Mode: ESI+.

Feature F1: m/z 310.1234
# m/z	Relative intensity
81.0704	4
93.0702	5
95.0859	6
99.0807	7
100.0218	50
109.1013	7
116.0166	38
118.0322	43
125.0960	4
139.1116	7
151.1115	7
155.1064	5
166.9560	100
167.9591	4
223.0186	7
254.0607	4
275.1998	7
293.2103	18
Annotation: Low-mass fragments fit 151.1115 C10H15O+, 139.1116 C9H15O+, 109.1013 C8H13+, 99.0807 C6H11O+, 95.0859 C7H11+. No confident formula. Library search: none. Elutes at 4.2 min.

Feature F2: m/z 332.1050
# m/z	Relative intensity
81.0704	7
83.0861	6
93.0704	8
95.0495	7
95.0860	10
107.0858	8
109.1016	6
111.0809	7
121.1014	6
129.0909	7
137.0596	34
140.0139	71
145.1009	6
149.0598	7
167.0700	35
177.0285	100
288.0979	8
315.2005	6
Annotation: Low-mass fragments fit 145.1009 C11H13+, 129.0909 C7H13O2+, 121.1014 C9H13+, 111.0809 C7H11O+, 109.1016 C8H13+, 107.0858 C8H11+, 95.0860 C7H11+, 95.0495 C6H7O+, 93.0704 C7H9+, 83.0861 C6H11+, 81.0704 C6H9+. No confident formula. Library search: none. Elutes at 4.2 min.

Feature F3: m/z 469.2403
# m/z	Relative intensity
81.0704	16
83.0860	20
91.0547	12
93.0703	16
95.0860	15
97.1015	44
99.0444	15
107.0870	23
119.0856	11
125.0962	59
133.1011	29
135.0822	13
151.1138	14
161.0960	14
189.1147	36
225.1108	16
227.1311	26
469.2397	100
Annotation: Likely formula C22H38O9 ([M+Na]+, ion C22H38NaO9+). A better scan would help confirm this. (p = 0.85). Elutes at 4.2 min.
Peaks:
  m/z 81.0704 C6H9+
  m/z 83.0860 C6H11+
  m/z 91.0547 C7H7+
  m/z 93.0703 C7H9+
  m/z 95.0860 C7H11+
  m/z 97.1015 C7H13+
  m/z 99.0444 C5H7O2+
  m/z 119.0856 C9H11+
  m/z 125.0962 C8H13O+
  m/z 133.1011 C10H13+
  m/z 161.0960 C11H13O+
  m/z 469.2397 C22H38NaO9+ (precursor)

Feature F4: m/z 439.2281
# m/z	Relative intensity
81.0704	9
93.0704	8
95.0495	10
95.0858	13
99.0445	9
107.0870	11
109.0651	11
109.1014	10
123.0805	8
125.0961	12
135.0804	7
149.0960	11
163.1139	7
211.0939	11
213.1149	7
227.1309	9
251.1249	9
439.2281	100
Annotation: Likely formula C21H36O8 ([M+Na]+, ion C21H36NaO8+). A better scan would help confirm this. (p = 0.74). Elutes at 4.2 min.
Peaks:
  m/z 81.0704 C6H9+
  m/z 93.0704 C7H9+
  m/z 95.0495 C6H7O+
  m/z 95.0858 C7H11+
  m/z 99.0445 C5H7O2+
  m/z 109.0651 C7H9O+
  m/z 109.1014 C8H13+
  m/z 123.0805 C8H11O+
  m/z 125.0961 C8H13O+
  m/z 135.0804 C9H11O+
  m/z 149.0960 C10H13O+
  m/z 211.0939 C9H16NaO4+
  m/z 251.1249 C12H20NaO4+ (C9H16O4 lost)
  m/z 439.2281 C21H36NaO8+ (precursor)

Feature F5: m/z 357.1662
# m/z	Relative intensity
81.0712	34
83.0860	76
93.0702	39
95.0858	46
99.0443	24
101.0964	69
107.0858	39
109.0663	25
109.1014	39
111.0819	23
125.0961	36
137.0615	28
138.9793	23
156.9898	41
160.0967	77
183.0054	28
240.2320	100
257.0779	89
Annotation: Best ion formula, uncertain: C16H25N2O7+. This spectrum alone may not be enough to confirm it. Elutes at 4.2 min.

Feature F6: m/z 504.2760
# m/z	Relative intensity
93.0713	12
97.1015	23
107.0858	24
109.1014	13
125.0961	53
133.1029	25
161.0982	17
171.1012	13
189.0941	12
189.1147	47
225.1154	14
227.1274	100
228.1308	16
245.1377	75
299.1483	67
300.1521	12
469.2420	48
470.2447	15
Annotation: Low-mass fragments fit 125.0961 C8H13O+, 109.1014 C8H13+, 107.0858 C8H11+, 97.1015 C7H13+. No confident formula. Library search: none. Elutes at 4.2 min.

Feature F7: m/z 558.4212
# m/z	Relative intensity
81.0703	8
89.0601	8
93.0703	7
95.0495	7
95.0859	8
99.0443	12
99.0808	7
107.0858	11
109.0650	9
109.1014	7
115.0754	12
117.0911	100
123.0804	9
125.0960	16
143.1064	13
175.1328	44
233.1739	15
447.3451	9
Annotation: [M+NH4]+ of C27H56O10, probably PPG (9), CC(O)COC(C)COC(C)COC(C)COC(C)COC(C)COC(C)COC(C)COC(C)CO. (p = 0.81). Elutes at 4.2 min.
Peaks:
  m/z 81.0703 C6H9+
  m/z 89.0601 C4H9O2+
  m/z 93.0703 C7H9+
  m/z 95.0495 C6H7O+
  m/z 95.0859 C7H11+
  m/z 99.0443 C5H7O2+
  m/z 99.0808 C6H11O+
  m/z 107.0858 C8H11+
  m/z 109.0650 C7H9O+
  m/z 109.1014 C8H13+
  m/z 115.0754 C6H11O2+
  m/z 117.0911 C6H13O2+
  m/z 123.0804 C8H11O+
  m/z 125.0960 C8H13O+
  m/z 143.1064 C8H15O2+
  m/z 175.1328 C9H19O3+
  m/z 233.1739 C12H25O4+
Structure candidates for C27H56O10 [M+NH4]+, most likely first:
  PPG (9), CC(O)COC(C)COC(C)COC(C)COC(C)COC(C)COC(C)COC(C)COC(C)CO 0.81
  none of these 0.19

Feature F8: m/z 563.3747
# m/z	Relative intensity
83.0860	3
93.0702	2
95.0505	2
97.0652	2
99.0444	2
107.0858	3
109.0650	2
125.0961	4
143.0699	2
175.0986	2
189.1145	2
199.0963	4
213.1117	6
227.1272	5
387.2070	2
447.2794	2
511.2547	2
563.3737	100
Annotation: Tentatively PPG (9), CC(O)COC(C)COC(C)COC(C)COC(C)COC(C)COC(C)COC(C)COC(C)CO (C27H56O10, [M+Na]+). Likely class: Organooxygen compounds. Another ion of the same compound would help confirm this. (p = 0.59). Elutes at 4.2 min.
Peaks:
  m/z 83.0860 C6H11+
  m/z 93.0702 C7H9+
  m/z 97.0652 C6H9O+
  m/z 99.0444 C5H7O2+
  m/z 107.0858 C8H11+
  m/z 109.0650 C7H9O+
  m/z 125.0961 C8H13O+
  m/z 143.0699 C7H11O3+
  m/z 199.0963 C10H15O4+
  m/z 213.1117 C11H17O4+
  m/z 227.1272 C12H19O4+
  m/z 563.3737 C27H56NaO10+ (precursor)

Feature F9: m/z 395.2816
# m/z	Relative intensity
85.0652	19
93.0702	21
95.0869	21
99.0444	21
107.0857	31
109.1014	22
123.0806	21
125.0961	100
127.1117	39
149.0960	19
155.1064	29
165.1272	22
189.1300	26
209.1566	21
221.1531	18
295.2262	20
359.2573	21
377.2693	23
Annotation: Low-mass fragments fit 165.1272 C11H17O+, 155.1064 C9H15O2+, 149.0960 C10H13O+, 127.1117 C8H15O+, 125.0961 C8H13O+, 123.0806 C8H11O+, 109.1014 C8H13+, 107.0857 C8H11+, 99.0444 C5H7O2+, 93.0702 C7H9+, 85.0652 C5H9O+. Formula candidates: C20H43O5S+ (77% of fragment height); C22H40N2O2P+ (72% of fragment height). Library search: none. Elutes at 4.2 min.

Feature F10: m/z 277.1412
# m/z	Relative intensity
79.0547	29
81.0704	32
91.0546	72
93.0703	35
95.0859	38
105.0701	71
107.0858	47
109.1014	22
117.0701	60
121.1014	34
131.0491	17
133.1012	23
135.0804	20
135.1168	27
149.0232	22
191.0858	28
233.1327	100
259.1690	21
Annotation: Low-mass fragments fit 135.1168 C10H15+, 135.0804 C9H11O+, 133.1012 C10H13+, 121.1014 C9H13+, 109.1014 C8H13+, 107.0858 C8H11+, 105.0701 C8H9+, 95.0859 C7H11+, 93.0703 C7H9+, 91.0546 C7H7+, 81.0704 C6H9+, 79.0547 C6H7+. Commonly read as 91.0546 (benzyl or tropylium), though other structures fit. No confident formula. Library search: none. Elutes at 4.2 min.

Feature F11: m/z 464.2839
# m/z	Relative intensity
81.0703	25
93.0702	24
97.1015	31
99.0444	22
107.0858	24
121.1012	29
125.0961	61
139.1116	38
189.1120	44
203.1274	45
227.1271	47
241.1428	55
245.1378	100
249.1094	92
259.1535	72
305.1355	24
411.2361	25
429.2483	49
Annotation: Best ion formula, uncertain: C22H42NO9+. Elutes at 4.2 min.
Peaks:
  m/z 81.0703 C6H9+
  m/z 93.0702 C7H9+
  m/z 97.1015 C7H13+
  m/z 99.0444 C5H7O2+
  m/z 107.0858 C8H11+
  m/z 121.1012 C9H13+
  m/z 125.0961 C8H13O+
  m/z 139.1116 C9H15O+
  m/z 189.1120 C9H17O4+
  m/z 203.1274 C10H19O4+
  m/z 227.1271 C12H19O4+
  m/z 241.1428 C13H21O4+
  m/z 245.1378 C12H21O5+
  m/z 259.1535 C13H23O5+
  m/z 411.2361 C22H35O7+ (2 H2O + NH3 lost)
  m/z 429.2483 C22H37O8+ (H2O + NH3 lost)

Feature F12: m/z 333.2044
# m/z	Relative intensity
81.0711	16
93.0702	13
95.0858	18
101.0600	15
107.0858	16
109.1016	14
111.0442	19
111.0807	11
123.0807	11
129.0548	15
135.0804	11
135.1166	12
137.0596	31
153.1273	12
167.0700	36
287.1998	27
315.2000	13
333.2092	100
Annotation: Mass differences fit CH2O2 to 287.1998. Formula candidates: C20H29O4+ (82% of fragment height). Assuming C20H29O4+: fragments: 287.1998 C19H27O2+, 167.0700 C9H11O3+, 153.1273 C10H17O+, 137.0596 C8H9O2+, 135.1166 C10H15+, 135.0804 C9H11O+, 129.0548 C6H9O3+, 123.0807 C8H11O+, 111.0807 C7H11O+, 111.0442 C6H7O2+, 109.1016 C8H13+, 107.0858 C8H11+, 101.0600 C5H9O2+, 95.0858 C7H11+, 93.0702 C7H9+. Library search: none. Elutes at 4.2 min.

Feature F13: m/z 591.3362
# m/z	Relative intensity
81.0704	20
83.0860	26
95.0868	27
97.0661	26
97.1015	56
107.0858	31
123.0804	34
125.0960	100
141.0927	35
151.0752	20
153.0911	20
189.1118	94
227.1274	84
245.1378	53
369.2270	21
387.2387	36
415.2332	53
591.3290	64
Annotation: Formula candidates: C29H51O12+ (87% of fragment height). Top candidate: [M+H]+ of C29H50O12. Assuming C29H51O12+: main product ions: 415.2332 C21H35O8+, 387.2387 C20H35O7+, 369.2270 C20H33O6+, 245.1378 C12H21O5+, 227.1274 C12H19O4+, 189.1118 C9H17O4+, 153.0911 C9H13O2+, 151.0752 C9H11O2+, 125.0960 C8H13O+, 123.0804 C8H11O+, 107.0858 C8H11+, 97.1015 C7H13+, 83.0860 C6H11+, 81.0704 C6H9+. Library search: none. Elutes at 4.3 min.

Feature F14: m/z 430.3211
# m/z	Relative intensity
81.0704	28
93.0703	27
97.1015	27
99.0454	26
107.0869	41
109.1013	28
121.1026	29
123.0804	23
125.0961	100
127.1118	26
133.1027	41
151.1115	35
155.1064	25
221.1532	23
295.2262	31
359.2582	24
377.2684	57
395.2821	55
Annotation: Low-mass fragments fit 155.1064 C9H15O2+, 151.1115 C10H15O+, 127.1118 C8H15O+, 125.0961 C8H13O+, 123.0804 C8H11O+, 109.1013 C8H13+, 97.1015 C7H13+, 93.0703 C7H9+, 81.0704 C6H9+. No confident formula. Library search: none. Elutes at 4.3 min.

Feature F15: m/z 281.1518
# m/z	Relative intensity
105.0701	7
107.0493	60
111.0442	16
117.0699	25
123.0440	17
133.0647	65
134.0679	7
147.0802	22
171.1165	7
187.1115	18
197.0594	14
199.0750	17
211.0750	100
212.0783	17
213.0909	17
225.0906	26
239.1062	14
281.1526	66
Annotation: Likely formula C19H20O2 ([M+H]+, ion C19H21O2+). (p = 0.84). Elutes at 4.3 min.
Peaks:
  m/z 105.0701 C8H9+ (C11H12O2 lost)
  m/z 107.0493 C7H7O+ (C12H14O lost)
  m/z 111.0442 C6H7O2+ (C13H14 lost)
  m/z 117.0699 C9H9+ (C10H12O2 lost)
  m/z 123.0440 C7H7O2+ (C12H14 lost)
  m/z 133.0647 C9H9O+ (C10H12O lost)
  m/z 147.0802 C10H11O+ (C9H10O lost)
  m/z 171.1165 C13H15+ (C6H6O2 lost)
  m/z 187.1115 C13H15O+ (C6H6O lost)
  m/z 197.0594 C13H9O2+ (C6H12 lost)
  m/z 199.0750 C13H11O2+ (C6H10 lost)
  m/z 211.0750 C14H11O2+ (C5H10 lost)
  m/z 213.0909 C14H13O2+ (C5H8 lost)
  m/z 225.0906 C15H13O2+ (C4H8 lost)
  m/z 239.1062 C16H15O2+ (C3H6 lost)
  m/z 281.1526 C19H21O2+ (precursor)
Structure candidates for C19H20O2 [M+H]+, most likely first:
  Oc1ccc2cc1Oc1ccc(cc1)CCCC=CCC2 0.46
  none of these 0.54

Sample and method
Source given for the study: environmental samples
Instrument: Q Exactive
Study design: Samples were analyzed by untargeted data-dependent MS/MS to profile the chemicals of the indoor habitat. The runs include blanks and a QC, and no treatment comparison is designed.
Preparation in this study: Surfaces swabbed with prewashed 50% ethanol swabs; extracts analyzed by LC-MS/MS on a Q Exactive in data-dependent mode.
Material: surface swab
Extract: 50% ethanol swab
Setting: roommates apartment
Study: MS Human Habitat Group 4
